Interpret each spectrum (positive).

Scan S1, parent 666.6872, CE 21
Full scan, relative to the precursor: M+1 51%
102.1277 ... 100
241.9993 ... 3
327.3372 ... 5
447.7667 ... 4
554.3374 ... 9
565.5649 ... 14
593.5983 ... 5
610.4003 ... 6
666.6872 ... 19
Tentative formulas, best first: C42H88N3O2+, score 0.54. Assuming C42H88N3O2+: fragments: 593.5983 C38H77N2O2+, 565.5649 C36H73N2O2+, 327.3372 C20H43N2O+, 102.1277 C6H16N+. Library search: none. Retention 9.3 min.

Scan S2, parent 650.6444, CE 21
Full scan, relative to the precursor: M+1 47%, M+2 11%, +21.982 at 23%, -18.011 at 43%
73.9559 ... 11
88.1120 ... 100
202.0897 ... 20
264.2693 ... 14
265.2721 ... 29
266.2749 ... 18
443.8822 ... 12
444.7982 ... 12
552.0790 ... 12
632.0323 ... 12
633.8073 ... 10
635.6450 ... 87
Tentatively the lipid Cer 42:1;O2 (C42H83NO3, [M+H]+). Much of the strong signal is not assigned to this ion. Retention 9.3 min.

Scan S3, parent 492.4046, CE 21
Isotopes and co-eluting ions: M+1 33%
61.9357 ... 1
85.1013 ... 4 C6H13+
102.1277 ... 100 C6H16N+
151.8544 ... 1
240.8262 ... 1
439.1836 ... 1
492.4046 ... 10 C30H54NO4+ precursor
Ion formula probably C30H54NO4+. Retention 9.4 min.

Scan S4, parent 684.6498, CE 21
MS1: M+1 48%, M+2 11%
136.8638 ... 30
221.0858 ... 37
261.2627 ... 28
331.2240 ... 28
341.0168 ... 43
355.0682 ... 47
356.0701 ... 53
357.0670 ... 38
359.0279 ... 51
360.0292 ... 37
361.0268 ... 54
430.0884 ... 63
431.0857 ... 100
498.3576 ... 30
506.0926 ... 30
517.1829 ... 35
Ion formula probably C42H86NO5+. This scan alone may not settle the call. Much of the strong signal is not assigned to this ion. Retention 9.4 min.

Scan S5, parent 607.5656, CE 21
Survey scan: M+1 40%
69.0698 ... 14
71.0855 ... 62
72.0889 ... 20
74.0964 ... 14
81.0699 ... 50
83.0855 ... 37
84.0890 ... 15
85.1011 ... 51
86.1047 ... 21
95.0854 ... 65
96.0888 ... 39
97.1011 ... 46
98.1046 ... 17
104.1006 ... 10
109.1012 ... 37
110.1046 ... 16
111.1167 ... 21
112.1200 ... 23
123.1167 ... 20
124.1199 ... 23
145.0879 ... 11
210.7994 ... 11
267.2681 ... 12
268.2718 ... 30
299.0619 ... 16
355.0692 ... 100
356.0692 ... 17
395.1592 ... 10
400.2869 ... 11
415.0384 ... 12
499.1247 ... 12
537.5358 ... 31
Ion formula C39H75O4+; adduct and structure open. This scan alone may not settle the call. Retention 9.4 min.

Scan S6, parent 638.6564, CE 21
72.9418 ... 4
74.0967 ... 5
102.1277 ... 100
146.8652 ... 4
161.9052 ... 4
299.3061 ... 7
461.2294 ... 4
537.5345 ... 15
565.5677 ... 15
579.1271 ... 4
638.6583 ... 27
Tentative formulas, best first: C40H84N3O2+, score 0.39. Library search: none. Retention 9.4 min.

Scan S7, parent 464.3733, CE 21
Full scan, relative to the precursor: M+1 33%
57.0699 ... 2
74.0964 ... 100 C4H12N+
104.0729 ... 1
173.9158 ... 1
191.8992 ... 1
213.9511 ... 1
217.0401 ... 1
217.2083 ... 1
317.3501 ... 1
324.2851 ... 1
373.1552 ... 1
391.2847 ... 2
464.3724 ... 7 C28H50NO4+ precursor
Ion formula probably C28H50NO4+. Retention 9.4 min.

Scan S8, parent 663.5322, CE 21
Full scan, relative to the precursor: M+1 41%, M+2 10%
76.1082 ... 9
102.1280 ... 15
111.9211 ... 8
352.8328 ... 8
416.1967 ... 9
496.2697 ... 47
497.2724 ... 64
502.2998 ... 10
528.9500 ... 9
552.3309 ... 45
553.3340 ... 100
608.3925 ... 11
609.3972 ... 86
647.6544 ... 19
Ion formula C39H76KO5+; adduct and structure open. This ion alone may not settle the call. Much of the strong signal is not assigned to this ion. Retention 9.4 min.

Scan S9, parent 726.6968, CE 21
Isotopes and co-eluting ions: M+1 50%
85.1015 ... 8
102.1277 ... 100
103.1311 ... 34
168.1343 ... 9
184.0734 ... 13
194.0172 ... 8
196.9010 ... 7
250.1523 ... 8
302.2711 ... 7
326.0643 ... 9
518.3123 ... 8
No formula scored well. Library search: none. Retention 9.4 min.

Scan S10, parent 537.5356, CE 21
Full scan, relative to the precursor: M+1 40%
69.0932 ... 2
281.2951 ... 25 C18H37N2+
282.2790 ... 49 C18H36NO+
299.2847 ... 3
299.3057 ... 41 C18H39N2O+
300.3092 ... 2
349.8065 ... 2
537.5352 ... 100 C34H69N2O2+ precursor
Likely N-[2-(hexadecanoylamino)ethyl]hexadecanamide, CCCCCCCCCCCCCCCC(=O)NCCNC(=O)CCCCCCCCCCCCCCC or a close isomer (C34H68N2O2, [M+H]+). Likely class: Fatty Acyls. Retention 9.4 min.
Possible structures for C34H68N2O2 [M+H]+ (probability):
N-[2-(hexadecanoylamino)ethyl]hexadecanamide, CCCCCCCCCCCCCCCC(=O)NCCNC(=O)CCCCCCCCCCCCCCC 72%
2-hexyl-N-[2-(2-hexyldecanoylamino)ethyl]decanamide, CCCCCCCCC(CCCCCC)C(=O)NCCNC(=O)C(CCCCCC)CCCCCCCC 4%
none of these 24%

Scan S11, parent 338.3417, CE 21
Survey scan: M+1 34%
69.0698 ... 1 C5H9+
83.0855 ... 1 C6H11+
97.1012 ... 1 C7H13+
256.2635 ... 8 C16H34NO+ (loss of C6H10)
303.3052 ... 1 C22H39+ (loss of H2O + NH3)
321.3145 ... 2 C22H41O+ (loss of NH3)
338.3418 ... 100 C22H44NO+ precursor
C22H44NO+; most likely C22H43NO as [M+H]+. No structure assigned. Retention 9.4 min.
Possible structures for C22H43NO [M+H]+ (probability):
N-cyclohexylhexadecanamide, CCCCCCCCCCCCCCCC(=O)NC1CCCCC1 11%
none of these 89%

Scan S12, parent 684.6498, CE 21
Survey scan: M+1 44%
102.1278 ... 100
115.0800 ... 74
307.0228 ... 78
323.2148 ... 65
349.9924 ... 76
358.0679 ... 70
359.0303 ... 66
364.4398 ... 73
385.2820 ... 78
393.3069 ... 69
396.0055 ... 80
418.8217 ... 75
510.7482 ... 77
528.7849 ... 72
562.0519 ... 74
Ion formula probably C42H86NO5+. Much of the strong signal is not assigned to this ion. Retention 9.4 min.

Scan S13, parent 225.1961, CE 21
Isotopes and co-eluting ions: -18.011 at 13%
59.0438 ... 1
88.1121 ... 1 C5H14N+
100.1120 ... 6 C6H14N+ (piece *NC1CCCCC1)
101.8891 ... 1
102.1276 ... 4 C6H16N+
112.9562 ... 1
143.1182 ... 1 C7H15N2O+ (piece *NC(=O)NC1CCCCC1)
185.0582 ... 1
203.0856 ... 3
220.7891 ... 1
225.1961 ... 100 C13H25N2O+ precursor
[M+H]+ of C13H24N2O, probably Dicyclohexylurea, O=C(NC1CCCCC1)NC1CCCCC1. Likely class: Organic carbonic acids and derivatives. Retention 9.4 min.
Possible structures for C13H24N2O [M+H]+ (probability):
Dicyclohexylurea, O=C(NC1CCCCC1)NC1CCCCC1 88%
none of these 12%

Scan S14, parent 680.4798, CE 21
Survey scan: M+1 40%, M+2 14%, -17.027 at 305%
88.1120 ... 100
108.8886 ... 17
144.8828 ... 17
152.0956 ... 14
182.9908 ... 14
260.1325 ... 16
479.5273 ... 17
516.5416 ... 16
Ion formula probably C42H67NO4P+. This scan alone may not settle the call. Retention 9.4 min.

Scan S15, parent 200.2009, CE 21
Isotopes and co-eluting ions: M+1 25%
51.0420 ... 1
74.0964 ... 1
140.1434 ... 32 C9H18N+ (loss of C3H8O)
168.1748 ... 1
200.2009 ... 100 C12H26NO+ precursor
C12H26NO+; most likely C12H25NO as [M+H]+. No structure assigned. Retention 9.4 min.

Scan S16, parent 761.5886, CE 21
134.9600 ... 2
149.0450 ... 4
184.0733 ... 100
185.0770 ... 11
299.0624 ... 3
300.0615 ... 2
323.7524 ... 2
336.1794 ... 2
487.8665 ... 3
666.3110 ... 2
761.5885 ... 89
Probably PC 34:1, C42H82NO8P, as [M+H]+. What was isolated is the M+1 isotope of that ion. Retention 9.4 min.

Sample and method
Species: Homo sapiens; human cytomegalovirus
Acquired on: Thermo Orbitrap Exploris 240
Study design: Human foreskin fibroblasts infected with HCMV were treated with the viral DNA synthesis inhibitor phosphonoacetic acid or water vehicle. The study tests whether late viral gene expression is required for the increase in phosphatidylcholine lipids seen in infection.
Time: 72 hours post infection
Material: cultured primary fibroblast cells
Treatment: HCMV infection with phosphonoacetic acid
Dose: 100 ug/mL
Strain: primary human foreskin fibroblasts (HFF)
Method: positive mode, reversed phase C18
Study: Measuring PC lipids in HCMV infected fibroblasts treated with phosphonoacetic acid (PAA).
